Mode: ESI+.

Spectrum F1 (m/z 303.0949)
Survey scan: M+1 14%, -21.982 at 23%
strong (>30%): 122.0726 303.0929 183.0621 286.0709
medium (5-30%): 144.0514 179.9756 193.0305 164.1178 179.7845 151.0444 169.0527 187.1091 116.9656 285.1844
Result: Formula: undetermined. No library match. RT = 1.6 min Collision energy 15.

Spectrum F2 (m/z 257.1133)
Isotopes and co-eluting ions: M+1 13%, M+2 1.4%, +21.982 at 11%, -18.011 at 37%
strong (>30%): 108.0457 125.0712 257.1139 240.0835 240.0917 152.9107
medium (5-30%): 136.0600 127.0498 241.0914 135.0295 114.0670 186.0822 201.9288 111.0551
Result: Tentative composition C11H17N2O5+. RT = 1.6 min Collision energy 15.

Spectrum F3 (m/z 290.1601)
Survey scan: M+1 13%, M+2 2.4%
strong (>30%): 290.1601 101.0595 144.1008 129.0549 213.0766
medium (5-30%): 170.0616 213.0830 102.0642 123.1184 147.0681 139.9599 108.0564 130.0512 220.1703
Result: Tentative composition C13H24NO6+. This scan alone may not settle the call. (p = 0.80). RT = 1.7 min Collision energy 15.
Peaks: 290.1601: C13H24NO6+ (precursor); 213.0766: C10H13O5+ loss of C3H11NO; 144.1008: C7H14NO2+ loss of C6H10O4; 130.0512: C5H8NO3+ loss of C8H16O3; 129.0549: C6H9O3+ loss of C7H15NO3; 123.1184: C9H15+ loss of C4H9NO6; 101.0595: C5H9O2+ loss of C8H15NO4

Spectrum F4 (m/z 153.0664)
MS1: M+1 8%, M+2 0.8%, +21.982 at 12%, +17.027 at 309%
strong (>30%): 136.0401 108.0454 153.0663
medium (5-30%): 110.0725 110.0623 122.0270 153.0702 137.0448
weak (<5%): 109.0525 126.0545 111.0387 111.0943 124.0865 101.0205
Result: Composition C7H9N2O2+; not identified further. This scan alone may not settle the call. (p = 0.96). RT = 1.3 min Collision energy 15.
Peaks: 153.0663: C7H9N2O2+ (precursor); 136.0401: C7H6NO2+ loss of NH3; 126.0545: C6H8NO2+ loss of HCN; 108.0454: C6H6NO+ loss of CH3NO

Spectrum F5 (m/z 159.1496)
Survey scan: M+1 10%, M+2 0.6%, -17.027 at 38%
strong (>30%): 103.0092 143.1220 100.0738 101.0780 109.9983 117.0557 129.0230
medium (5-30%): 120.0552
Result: Tentative composition C8H19N2O+. This scan alone may not settle the call. Much of the strong signal is not assigned to this ion. RT = 1.2 min Collision energy 15.

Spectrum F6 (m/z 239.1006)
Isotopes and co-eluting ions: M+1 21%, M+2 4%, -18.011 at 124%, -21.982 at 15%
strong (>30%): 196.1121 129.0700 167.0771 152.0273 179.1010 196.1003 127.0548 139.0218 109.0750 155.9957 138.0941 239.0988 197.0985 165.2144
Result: Tentative composition C11H15N2O4+. This ion alone may not settle the call. Much of the strong signal is not assigned to this ion. RT = 1.5 min Collision energy 15.

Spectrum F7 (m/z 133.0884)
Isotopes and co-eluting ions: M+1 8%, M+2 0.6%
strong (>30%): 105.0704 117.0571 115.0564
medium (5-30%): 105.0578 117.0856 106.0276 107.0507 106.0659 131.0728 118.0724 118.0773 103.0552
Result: Mass differences fit C2H4 to 105.0578. Small ions: 106.0659 C7H8N+, 105.0704 C8H9+, 103.0552 C8H7+. Formula: undetermined. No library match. RT = 2.1 min Collision energy 15.

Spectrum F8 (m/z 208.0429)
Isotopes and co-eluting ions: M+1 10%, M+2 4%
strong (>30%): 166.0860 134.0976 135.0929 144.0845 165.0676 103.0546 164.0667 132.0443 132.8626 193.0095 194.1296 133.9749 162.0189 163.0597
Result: Small ions: 103.0546 C8H7+. Formula: undetermined. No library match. RT = 1.9 min Collision energy 15.

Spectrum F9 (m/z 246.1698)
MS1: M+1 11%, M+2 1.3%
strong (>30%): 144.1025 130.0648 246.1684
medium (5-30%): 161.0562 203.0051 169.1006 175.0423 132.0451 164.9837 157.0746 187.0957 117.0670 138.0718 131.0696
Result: Tentative composition C12H24NO4+. RT = 2.2 min Collision energy 15.

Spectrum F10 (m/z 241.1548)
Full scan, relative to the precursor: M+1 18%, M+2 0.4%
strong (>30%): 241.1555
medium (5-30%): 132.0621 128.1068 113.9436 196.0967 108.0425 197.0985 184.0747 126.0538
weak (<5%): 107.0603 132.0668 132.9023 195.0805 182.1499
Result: Mass differences fit C2H7N to 196.0967. Formula: undetermined. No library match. RT = 1.6 min Collision energy 15.

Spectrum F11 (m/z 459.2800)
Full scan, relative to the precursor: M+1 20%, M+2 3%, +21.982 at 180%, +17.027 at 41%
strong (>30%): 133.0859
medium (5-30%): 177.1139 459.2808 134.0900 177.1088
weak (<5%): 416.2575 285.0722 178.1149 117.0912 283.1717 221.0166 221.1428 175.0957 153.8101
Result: [M+H]+ of C20H42O11; best candidate, uncertain: decaethylene glycol, OCCOCCOCCOCCOCCOCCOCCOCCOCCOCCO. Class: Organooxygen compounds. (p = 0.52). RT = 2.5 min Collision energy 15.
Peaks: 459.2808: C20H43O11+ (precursor); 133.0859: C6H13O3+
Candidates for C20H42O11 [M+H]+, with the chance of each: 0.52 decaethylene glycol, OCCOCCOCCOCCOCCOCCOCCOCCOCCOCCO; 0.48 none of these

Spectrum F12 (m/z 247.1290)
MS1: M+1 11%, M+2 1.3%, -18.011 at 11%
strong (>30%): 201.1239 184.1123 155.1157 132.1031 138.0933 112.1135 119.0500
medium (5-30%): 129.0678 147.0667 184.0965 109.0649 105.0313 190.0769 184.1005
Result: Tentative composition C10H19N2O5+. This scan alone may not settle the call. Much of the strong signal is not assigned to this ion. RT = 1.9 min Collision energy 15.

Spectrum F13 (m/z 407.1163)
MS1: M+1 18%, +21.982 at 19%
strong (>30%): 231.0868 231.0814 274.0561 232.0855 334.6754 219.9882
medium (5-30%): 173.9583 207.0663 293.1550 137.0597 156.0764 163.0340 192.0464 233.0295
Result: Tentative composition C14H24NaO12+. This scan alone may not settle the call. Much of the strong signal is not assigned to this ion. RT = 1.4 min Collision energy 15.

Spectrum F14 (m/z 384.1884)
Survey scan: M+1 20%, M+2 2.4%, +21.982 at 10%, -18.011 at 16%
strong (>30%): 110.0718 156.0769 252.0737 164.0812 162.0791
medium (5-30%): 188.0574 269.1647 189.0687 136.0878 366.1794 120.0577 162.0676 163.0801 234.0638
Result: Tentative composition C16H26N5O6+. (p = 0.51). RT = 1.2 min Collision energy 15.
Peaks: 366.1794: C16H24N5O5+ loss of H2O; 252.0737: C9H10N5O4+ loss of C7H16O2; 188.0574: C8H6N5O+ loss of C8H20O5; 164.0812: C8H10N3O+; 156.0769: C6H10N3O2+; 136.0878: C7H10N3+; 110.0718: C5H8N3+

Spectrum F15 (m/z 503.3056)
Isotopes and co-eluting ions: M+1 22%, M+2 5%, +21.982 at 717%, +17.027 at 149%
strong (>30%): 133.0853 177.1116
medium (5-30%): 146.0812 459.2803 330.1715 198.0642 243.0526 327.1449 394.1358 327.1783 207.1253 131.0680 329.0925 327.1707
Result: [M+H]+ of C22H46O12, probably undecaethylene glycol, OCCOCCOCCOCCOCCOCCOCCOCCOCCOCCOCCO. Class: Organooxygen compounds. (p = 0.83). RT = 2.6 min Collision energy 15.
Peaks: 459.2803: C20H43O11+ loss of C2H4O; 177.1116: C8H17O4+ (*CCOCCOCCOCCO); 133.0853: C6H13O3+ (*CCOCCOCCO)
Candidates for C22H46O12 [M+H]+, with the chance of each: 0.83 undecaethylene glycol, OCCOCCOCCOCCOCCOCCOCCOCCOCCOCCOCCO; 0.17 none of these

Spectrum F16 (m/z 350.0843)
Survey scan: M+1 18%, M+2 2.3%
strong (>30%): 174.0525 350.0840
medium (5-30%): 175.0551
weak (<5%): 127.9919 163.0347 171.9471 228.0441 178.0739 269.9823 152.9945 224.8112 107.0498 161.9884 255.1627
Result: [M+Na]+ of C14H17NO8; probably Acetaminophen glucuronide, CC(=O)Nc1ccc(OC2OC(C(=O)O)C(O)C(O)C2O)cc1 or a near isomer. Class: Organooxygen compounds. (p = 0.80). RT = 1.6 min Collision energy 15.
Peaks: 350.0840: C14H17NNaO8+ (precursor); 174.0525: C8H9NNaO2+ loss of C6H8O6
Candidates for C14H17NO8 [M+Na]+, with the chance of each: 0.48 Acetaminophen glucuronide, CC(=O)Nc1ccc(OC2OC(C(=O)O)C(O)C(O)C2O)cc1; 0.52 none of these

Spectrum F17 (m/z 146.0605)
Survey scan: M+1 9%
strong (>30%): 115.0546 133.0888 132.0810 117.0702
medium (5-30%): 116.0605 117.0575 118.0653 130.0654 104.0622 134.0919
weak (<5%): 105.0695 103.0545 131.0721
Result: Tentative composition C9H8NO+. Much of the strong signal is not assigned to this ion. RT = 2.0 min Collision energy 15.

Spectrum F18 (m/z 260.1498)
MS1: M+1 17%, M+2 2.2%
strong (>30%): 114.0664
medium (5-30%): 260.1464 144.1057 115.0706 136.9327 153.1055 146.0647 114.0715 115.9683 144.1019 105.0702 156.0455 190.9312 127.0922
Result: Tentative formulas, best first: C12H22NO5+, score 0.16. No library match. RT = 1.5 min Collision energy 15.

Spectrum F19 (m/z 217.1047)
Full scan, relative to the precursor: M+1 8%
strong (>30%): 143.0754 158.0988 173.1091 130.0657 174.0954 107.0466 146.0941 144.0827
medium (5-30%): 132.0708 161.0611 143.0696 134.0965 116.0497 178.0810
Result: Formula: undetermined. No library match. RT = 1.9 min Collision energy 15.

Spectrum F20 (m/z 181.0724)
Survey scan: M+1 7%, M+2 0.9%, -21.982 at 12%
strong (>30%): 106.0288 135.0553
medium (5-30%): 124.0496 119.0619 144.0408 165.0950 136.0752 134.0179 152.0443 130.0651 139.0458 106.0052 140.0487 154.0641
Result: Tentative composition C7H9N4O2+. (p = 0.86). RT = 2.0 min Collision energy 15.
Peaks: 152.0443: C6H6N3O2+ loss of CH3N; 124.0496: C5H6N3O+ loss of C2H3NO; 106.0288: C6H4NO+ loss of CH5N3O
Candidates for C7H8N4O2 [M+H]+, with the chance of each: 0.07 Theophylline, Cn1c(=O)c2[nH]cnc2n(C)c1=O; 0.04 Cn1c2ncnc-2c(O)n(C)c1=O; 0.89 none of these

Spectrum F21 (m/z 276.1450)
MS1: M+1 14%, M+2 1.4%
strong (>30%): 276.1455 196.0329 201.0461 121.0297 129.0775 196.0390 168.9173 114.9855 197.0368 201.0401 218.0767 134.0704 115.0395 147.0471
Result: Small ions: 115.0395 C5H7O3+. Formula: undetermined. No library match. RT = 1.4 min Collision energy 15.

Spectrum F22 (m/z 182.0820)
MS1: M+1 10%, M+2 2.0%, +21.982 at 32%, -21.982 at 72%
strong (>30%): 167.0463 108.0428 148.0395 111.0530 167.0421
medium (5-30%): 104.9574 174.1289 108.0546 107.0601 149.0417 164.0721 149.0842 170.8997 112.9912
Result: Tentative composition C9H12NO3+. Much of the strong signal is not assigned to this ion. RT = 1.4 min Collision energy 15.

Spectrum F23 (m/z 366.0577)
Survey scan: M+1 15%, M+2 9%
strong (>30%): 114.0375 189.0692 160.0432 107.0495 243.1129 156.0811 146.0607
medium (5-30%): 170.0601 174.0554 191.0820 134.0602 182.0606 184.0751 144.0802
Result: Ion C14H17KNO8+, likely [M+K]+ of C14H17NO8; structure open. This ion alone may not settle the call. (p = 0.79). RT = 1.7 min Collision energy 15.
Peaks: 189.0692: C10H14KO+ loss of C4H3NO7; 182.0606: C12H8NO+ loss of C2H9KO7; 174.0554: C10H8NO2+ loss of C4H9KO6; 170.0601: C11H8NO+ loss of C3H9KO7; 156.0811: C11H10N+; 146.0607: C9H8NO+; 144.0802: C10H10N+; 134.0602: C8H8NO+; 107.0495: C7H7O+

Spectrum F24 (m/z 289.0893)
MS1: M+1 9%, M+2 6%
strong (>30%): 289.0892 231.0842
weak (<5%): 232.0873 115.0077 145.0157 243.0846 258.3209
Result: Tentative composition C10H18NaO8+. This scan alone may not settle the call. (p = 0.79). RT = 1.9 min Collision energy 15.
Peaks: 289.0892: C10H18NaO8+ (precursor); 231.0842: C8H16NaO6+ loss of C2H2O2

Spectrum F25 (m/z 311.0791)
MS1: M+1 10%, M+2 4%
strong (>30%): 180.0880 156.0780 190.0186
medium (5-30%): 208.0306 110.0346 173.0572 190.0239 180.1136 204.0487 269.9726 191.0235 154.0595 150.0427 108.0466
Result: [M+H]+ of C12H14N4O4S; best candidate, uncertain: Sulfadimethoxine, COc1cc(NS(=O)(=O)c2ccc(N)cc2)nc(OC)n1. This scan alone may not settle the call. (p = 0.66). RT = 1.4 min Collision energy 15.
Peaks: 204.0487: C11H10NOS+ loss of CH5N3O3; 190.0186: C6H8NO4S+ loss of C6H7N3; 180.1136: C9H14N3O+ loss of C3HNO3S; 173.0572: C6H9N2O4+ loss of C6H6N2S; 110.0346: C4H4N3O+
Candidates for C12H14N4O4S [M+H]+, with the chance of each: 0.66 Sulfadimethoxine, COc1cc(NS(=O)(=O)c2ccc(N)cc2)nc(OC)n1; 0.12 sulphamoprine, COc1cc(OC)nc(NS(=O)(=O)c2ccc(N)cc2)n1; 0.05 Sulfadoxine, COc1ncnc(NS(=O)(=O)c2ccc(N)cc2)c1OC; 0.17 none of these

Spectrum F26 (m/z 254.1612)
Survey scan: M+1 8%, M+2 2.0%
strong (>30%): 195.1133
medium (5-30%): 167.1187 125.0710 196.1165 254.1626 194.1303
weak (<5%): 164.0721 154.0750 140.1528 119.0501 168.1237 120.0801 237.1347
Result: Tentatively Verpacamide A, NC(N)=NCCCC1NC(=O)C2CCCN2C1=O or a related isomer (C11H19N5O2, [M+H]+). Class: Carboxylic acids and derivatives. (p = 0.65). RT = 1.7 min Collision energy 15.
Peaks: 254.1626: C11H20N5O2+ (precursor); 195.1133: C10H15N2O2+ loss of CH5N3; 194.1303: C10H16N3O+ loss of CH4N2O; 167.1187: C9H15N2O+ loss of C2H5N3O; 164.0721: C9H10NO2+ loss of C2H10N4; 125.0710: C6H9N2O+ loss of C5H11N3O
Candidates for C11H19N5O2 [M+H]+, with the chance of each: 0.65 Verpacamide A, NC(N)=NCCCC1NC(=O)C2CCCN2C1=O; 0.35 none of these

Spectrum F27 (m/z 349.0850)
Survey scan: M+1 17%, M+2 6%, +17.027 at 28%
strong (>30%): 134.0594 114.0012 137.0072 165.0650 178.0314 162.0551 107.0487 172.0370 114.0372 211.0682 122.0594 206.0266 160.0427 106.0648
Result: Ion C16H17N2O5S+, likely [M+H]+ of C16H16N2O5S; structure open. This scan alone may not settle the call. (p = 0.90). RT = 1.8 min Collision energy 15.
Peaks: 206.0266: C10H8NO2S+ loss of C6H9NO3; 178.0314: C9H8NOS+ loss of C7H9NO4; 165.0650: C8H9N2O2+ loss of C8H8O3S; 162.0551: C9H8NO2+ loss of C7H9NO3S; 160.0427: C6H10NO2S+ loss of C10H7NO3; 134.0594: C8H8NO+; 122.0594: C7H8NO+; 114.0372: C5H8NS+; 114.0012: C4H4NOS+; 107.0487: C7H7O+; 106.0648: C7H8N+

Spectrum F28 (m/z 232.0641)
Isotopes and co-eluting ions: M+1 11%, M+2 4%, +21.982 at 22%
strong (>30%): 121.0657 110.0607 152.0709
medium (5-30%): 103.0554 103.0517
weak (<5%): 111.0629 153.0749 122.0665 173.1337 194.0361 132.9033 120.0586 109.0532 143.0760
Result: [M+H]+ of C9H13NO4S; best candidate, uncertain: N-Methyltyramine sulfate, CNCCc1ccc(OS(=O)(=O)O)cc1. This spectrum alone may not be enough to confirm it. (p = 0.60). RT = 1.5 min Collision energy 15.
Peaks: 152.0709: C8H10NO2+ loss of CH4O2S; 121.0657: C8H9O+ loss of CH5NO3S; 110.0607: C6H8NO+ loss of C3H6O3S; 103.0554: C8H7+ loss of CH7NO4S
Candidates for C9H13NO4S [M+H]+, with the chance of each: 0.60 N-Methyltyramine sulfate, CNCCc1ccc(OS(=O)(=O)O)cc1; 0.40 none of these

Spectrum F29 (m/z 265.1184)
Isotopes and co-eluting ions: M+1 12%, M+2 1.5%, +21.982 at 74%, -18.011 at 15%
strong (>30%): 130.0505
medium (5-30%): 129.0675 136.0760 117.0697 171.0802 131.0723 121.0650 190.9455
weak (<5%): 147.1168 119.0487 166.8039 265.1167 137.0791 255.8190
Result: [M+H]+ of C13H16N2O4, probably Phenylacetylglutamine, NC(=O)CCC(NC(=O)Cc1ccccc1)C(=O)O. Class: Carboxylic acids and derivatives. (p = 0.78). RT = 2.4 min Collision energy 15.
Peaks: 265.1167: C13H17N2O4+ (precursor); 171.0802: C12H11O+ loss of CH6N2O3; 147.1168: C11H15+ loss of C2H2N2O4; 136.0760: C8H10NO+ (*NC(=O)Cc1ccccc1); 130.0505: C5H8NO3+ (*C(CCC(N)=O)C(=O)O); 121.0650: C8H9O+ (*C(=O)Cc1ccccc1); 119.0487: C8H7O+ (*C(=O)Cc1ccccc1); 117.0697: C9H9+ loss of C4H8N2O4
Candidates for C13H16N2O4 [M+H]+, with the chance of each: 0.78 Phenylacetylglutamine, NC(=O)CCC(NC(=O)Cc1ccccc1)C(=O)O; 0.22 none of these

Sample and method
MS platform: Waters SYNAPT G2-S
